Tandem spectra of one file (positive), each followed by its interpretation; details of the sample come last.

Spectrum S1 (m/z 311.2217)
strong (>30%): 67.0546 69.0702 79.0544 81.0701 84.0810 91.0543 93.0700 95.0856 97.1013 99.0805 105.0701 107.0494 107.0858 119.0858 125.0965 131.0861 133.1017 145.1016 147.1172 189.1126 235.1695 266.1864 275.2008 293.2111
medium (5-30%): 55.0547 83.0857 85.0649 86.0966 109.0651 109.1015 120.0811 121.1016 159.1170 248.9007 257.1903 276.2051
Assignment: Losses from the precursor: H2O to 293.2111, 2 H2O to 275.2008, 3 H2O to 257.1903. Low-mass fragments fit 125.0965 C8H13O+, 107.0858 C8H11+, 105.0701 C8H9+, 95.0856 C7H11+, 93.0700 C7H9+, 84.0810 C5H10N+, 81.0701 C6H9+, 69.0702 C5H9+. Commonly read as 84.0810 (lysine or pipecolate immonium), though other structures fit. Elutes at 2.8 min.

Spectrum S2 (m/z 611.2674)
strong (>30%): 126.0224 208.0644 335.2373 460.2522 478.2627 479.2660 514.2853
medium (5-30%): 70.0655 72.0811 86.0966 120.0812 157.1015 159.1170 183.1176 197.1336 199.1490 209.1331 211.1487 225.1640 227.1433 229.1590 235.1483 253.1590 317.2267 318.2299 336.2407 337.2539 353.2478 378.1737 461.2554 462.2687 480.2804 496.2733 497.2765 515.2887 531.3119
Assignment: Peaks explained: 208.0644 C7H14NO4S+, 126.0224 C2H8NO3S+. Likely formula C26H43NO10S2 ([M+NH4]+, ion C26H47N2O10S2+). Class: Steroids and steroid derivatives. Elutes at 3.0 min.

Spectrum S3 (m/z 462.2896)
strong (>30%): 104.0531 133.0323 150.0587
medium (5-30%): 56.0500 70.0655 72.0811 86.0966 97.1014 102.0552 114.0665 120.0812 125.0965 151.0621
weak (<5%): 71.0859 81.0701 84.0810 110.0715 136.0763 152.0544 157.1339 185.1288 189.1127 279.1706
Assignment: Tentative composition C23H44NO6S+. A better scan would help confirm this. Elutes at 2.9 min.

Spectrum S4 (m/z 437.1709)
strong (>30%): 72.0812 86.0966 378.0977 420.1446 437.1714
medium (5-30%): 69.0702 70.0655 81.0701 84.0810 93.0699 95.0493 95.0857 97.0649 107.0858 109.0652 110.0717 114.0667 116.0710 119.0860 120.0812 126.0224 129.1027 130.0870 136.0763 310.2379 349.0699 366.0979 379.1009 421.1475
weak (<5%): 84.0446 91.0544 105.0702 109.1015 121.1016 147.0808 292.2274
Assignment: Losses from the precursor: NH3 to 420.1446, C3H9N to 378.0977. Peaks explained: 378.0977 C21H16NO6+, 72.0812 C4H10N+. Tentative composition C24H25N2O6+. Elutes at 2.9 min.

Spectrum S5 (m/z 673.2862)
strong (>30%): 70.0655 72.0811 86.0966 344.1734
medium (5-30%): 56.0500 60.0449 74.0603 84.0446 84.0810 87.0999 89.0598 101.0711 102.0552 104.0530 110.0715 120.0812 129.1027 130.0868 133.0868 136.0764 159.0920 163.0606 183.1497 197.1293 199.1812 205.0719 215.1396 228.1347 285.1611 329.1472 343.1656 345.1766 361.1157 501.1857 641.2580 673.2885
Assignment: Tentative composition C34H42N4NaO9+. A better scan would help confirm this. Elutes at 2.8 min.

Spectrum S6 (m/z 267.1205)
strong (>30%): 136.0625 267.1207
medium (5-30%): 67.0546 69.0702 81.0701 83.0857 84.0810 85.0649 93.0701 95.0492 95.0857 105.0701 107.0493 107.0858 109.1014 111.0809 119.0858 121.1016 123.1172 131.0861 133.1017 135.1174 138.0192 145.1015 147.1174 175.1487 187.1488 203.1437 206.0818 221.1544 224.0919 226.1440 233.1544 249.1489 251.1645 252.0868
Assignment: Low-mass fragments fit 136.0625 C5H6N5+, 121.1016 C9H13+, 109.1014 C8H13+, 107.0858 C8H11+, 105.0701 C8H9+, 95.0857 C7H11+, 93.0701 C7H9+, 81.0701 C6H9+. Commonly read as 136.0625 (protonated adenine), though other structures fit. Tentative formulas, best first: C10H15N6O3+ 0.11. Elutes at 3.0 min.

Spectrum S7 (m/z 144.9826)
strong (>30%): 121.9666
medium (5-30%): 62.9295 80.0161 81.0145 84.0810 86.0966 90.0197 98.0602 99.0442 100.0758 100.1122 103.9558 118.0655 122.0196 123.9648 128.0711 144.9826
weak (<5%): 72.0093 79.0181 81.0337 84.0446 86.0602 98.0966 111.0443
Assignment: Reads as inorganic or metal-containing ion. A better scan would help confirm this. Elutes at 2.7 min.

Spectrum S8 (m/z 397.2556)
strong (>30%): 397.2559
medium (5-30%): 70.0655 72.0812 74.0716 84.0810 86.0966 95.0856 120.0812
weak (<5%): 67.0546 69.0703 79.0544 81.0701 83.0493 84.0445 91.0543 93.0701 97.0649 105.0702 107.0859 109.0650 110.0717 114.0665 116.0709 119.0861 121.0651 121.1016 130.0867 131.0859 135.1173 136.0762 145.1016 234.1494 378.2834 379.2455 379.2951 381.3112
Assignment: Losses from the precursor: H2O to 379.2455. Tentative formulas, best first: C18H33N6O4+ 0.56. The first would be C18H32N6O4 as [M+H]+. If C18H33N6O4+: fragment formulas: 86.0966 C5H12N+, 72.0812 C4H10N+. Elutes at 2.9 min.

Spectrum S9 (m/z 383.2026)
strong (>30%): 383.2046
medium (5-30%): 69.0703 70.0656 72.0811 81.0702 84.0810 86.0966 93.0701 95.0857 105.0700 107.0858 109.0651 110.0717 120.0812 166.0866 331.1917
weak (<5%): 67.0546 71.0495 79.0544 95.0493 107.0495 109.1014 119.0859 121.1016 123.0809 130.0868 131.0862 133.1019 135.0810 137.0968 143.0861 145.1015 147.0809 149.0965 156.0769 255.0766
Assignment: Low-mass fragments fit 120.0812 C8H10N+, 110.0717 C5H8N3+, 109.0651 C7H9O+, 107.0858 C8H11+, 86.0966 C5H12N+, 84.0810 C5H10N+, 72.0811 C4H10N+, 70.0656 C4H8N+. Commonly read as 120.0812 (phenylalanine immonium), 110.0717 (histidine immonium), 86.0966 (leucine or isoleucine immonium), though other structures fit. Tentative formulas, best first: C15H31N2O9+ 0.47. Elutes at 2.9 min.

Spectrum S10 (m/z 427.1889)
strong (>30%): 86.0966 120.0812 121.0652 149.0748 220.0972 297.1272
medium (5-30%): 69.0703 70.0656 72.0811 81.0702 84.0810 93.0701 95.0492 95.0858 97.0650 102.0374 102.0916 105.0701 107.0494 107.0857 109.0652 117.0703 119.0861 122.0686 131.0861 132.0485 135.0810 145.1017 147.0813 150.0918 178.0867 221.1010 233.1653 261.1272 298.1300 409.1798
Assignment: Losses from the precursor: H2O to 409.1798. Low-mass fragments fit 150.0918 C9H12NO+, 131.0861 C10H11+, 121.0652 C8H9O+, 120.0812 C8H10N+, 93.0701 C7H9+, 86.0966 C5H12N+, 72.0811 C4H10N+, 70.0656 C4H8N+. Commonly read as 120.0812 (phenylalanine immonium), 86.0966 (leucine or isoleucine immonium), though other structures fit. Tentative formulas, best first: C20H31N2O6S+ 0.23. Elutes at 3.0 min.

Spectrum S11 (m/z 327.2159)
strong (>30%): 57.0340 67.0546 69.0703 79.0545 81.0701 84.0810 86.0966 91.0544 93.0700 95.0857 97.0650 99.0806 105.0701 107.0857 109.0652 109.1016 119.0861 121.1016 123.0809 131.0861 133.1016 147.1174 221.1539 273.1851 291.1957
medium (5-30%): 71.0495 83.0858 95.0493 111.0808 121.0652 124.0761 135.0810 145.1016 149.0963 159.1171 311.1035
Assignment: Losses from the precursor: 2 H2O to 291.1957, 3 H2O to 273.1851. Low-mass fragments fit 107.0857 C8H11+, 99.0806 C6H11O+, 97.0650 C6H9O+, 95.0857 C7H11+, 93.0700 C7H9+, 84.0810 C5H10N+, 81.0701 C6H9+, 67.0546 C5H7+. Commonly read as 84.0810 (lysine or pipecolate immonium), though other structures fit. Elutes at 2.9 min.

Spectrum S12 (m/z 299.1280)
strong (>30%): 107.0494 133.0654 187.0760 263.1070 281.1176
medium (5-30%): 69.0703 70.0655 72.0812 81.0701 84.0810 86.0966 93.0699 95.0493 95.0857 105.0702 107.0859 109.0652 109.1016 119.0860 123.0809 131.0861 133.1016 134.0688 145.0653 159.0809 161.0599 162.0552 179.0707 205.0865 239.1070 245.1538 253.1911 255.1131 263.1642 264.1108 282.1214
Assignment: Losses from the precursor: H2O to 281.1176, 2 H2O to 263.1070, C2H4O2 to 239.1070. Low-mass fragments fit 107.0494 C7H7O+, 105.0702 C8H9+, 95.0857 C7H11+, 95.0493 C6H7O+, 93.0699 C7H9+, 86.0966 C5H12N+, 84.0810 C5H10N+, 70.0655 C4H8N+. Commonly read as 84.0810 (lysine or pipecolate immonium), though other structures fit. Elutes at 2.8 min.

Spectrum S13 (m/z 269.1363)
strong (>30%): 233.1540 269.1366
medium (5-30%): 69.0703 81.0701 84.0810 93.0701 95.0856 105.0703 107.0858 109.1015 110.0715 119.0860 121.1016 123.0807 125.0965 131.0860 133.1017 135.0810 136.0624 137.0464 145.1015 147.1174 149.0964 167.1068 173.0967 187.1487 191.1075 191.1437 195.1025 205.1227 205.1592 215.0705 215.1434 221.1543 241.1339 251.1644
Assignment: Low-mass fragments fit 136.0624 C5H6N5+, 109.1015 C8H13+, 107.0858 C8H11+, 105.0703 C8H9+, 95.0856 C7H11+, 93.0701 C7H9+, 84.0810 C5H10N+, 81.0701 C6H9+. Commonly read as 136.0624 (protonated adenine), 84.0810 (lysine or pipecolate immonium), though other structures fit. Elutes at 2.8 min.

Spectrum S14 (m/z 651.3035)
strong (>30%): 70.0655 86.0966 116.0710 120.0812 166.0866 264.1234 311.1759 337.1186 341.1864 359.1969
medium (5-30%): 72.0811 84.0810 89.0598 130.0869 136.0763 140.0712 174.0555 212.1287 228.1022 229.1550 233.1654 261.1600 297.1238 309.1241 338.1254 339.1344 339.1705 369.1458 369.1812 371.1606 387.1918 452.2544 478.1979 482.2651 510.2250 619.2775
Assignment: Losses from the precursor: CH4O to 619.2775. Likely formula C34H42N4O9 ([M+H]+, ion C34H43N4O9+). A better scan would help confirm this. Elutes at 2.8 min.

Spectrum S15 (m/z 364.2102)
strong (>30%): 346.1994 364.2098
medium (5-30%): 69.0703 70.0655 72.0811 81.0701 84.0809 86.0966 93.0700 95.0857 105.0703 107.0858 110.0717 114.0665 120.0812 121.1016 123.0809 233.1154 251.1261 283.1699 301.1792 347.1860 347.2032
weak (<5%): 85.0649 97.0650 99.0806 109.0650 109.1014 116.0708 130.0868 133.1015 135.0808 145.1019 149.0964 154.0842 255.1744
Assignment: Losses from the precursor: H2O to 346.1994. Likely formula C18H31NO5 ([M+Na]+, ion C18H31NNaO5+). A better scan would help confirm this. Elutes at 2.7 min.

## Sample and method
Sample origin: Mus musculus
Instrument: Q-Exactive
Preparation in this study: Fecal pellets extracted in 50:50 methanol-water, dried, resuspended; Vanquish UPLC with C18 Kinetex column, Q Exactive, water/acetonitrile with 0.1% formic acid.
Material: feces
Project: assorted dataset
Repository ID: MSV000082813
